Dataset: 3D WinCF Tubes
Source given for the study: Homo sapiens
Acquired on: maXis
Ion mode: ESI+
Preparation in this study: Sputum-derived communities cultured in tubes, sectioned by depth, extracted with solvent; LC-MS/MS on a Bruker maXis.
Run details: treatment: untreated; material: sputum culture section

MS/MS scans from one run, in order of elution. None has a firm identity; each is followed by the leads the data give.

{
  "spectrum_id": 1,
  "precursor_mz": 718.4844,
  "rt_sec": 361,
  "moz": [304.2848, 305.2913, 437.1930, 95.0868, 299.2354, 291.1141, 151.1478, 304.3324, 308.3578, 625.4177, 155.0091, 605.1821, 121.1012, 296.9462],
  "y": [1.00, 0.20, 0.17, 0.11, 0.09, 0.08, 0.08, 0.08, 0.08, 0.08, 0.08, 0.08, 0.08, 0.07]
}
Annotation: Small ions: 151.1478 C11H19+, 121.1012 C9H13+. No confident formula. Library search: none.

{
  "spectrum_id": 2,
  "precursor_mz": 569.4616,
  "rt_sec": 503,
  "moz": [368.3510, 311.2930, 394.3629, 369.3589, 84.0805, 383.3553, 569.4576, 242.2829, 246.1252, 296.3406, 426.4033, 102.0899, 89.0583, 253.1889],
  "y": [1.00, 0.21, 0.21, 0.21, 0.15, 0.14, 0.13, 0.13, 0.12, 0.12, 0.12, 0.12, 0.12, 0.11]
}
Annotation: Small ions: 89.0583 C4H9O2+, 84.0805 C5H10N+. Possible markers: 84.0805 (lysine or pipecolate immonium). No confident formula. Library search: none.

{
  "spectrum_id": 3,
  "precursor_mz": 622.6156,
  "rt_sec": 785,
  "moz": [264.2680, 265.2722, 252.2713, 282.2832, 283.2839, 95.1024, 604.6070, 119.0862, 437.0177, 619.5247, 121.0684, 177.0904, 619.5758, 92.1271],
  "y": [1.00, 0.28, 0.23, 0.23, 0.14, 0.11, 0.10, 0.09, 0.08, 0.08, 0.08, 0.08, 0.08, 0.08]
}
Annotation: Likely the lipid Cer 40:1;O2 (C40H79NO3, [M+H]+). (p = 0.74).
Fragment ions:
- 119.0862 C9H11+
- 264.2680 C18H34N+

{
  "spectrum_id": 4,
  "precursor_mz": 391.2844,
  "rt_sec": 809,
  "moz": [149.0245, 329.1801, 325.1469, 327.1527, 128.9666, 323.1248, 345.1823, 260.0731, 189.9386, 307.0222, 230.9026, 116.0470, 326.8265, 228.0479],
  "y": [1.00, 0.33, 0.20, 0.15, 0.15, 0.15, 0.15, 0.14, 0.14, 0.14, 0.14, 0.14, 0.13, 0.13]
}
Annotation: Tentative composition C24H39O4+. Much of the strong signal is not assigned to this ion.
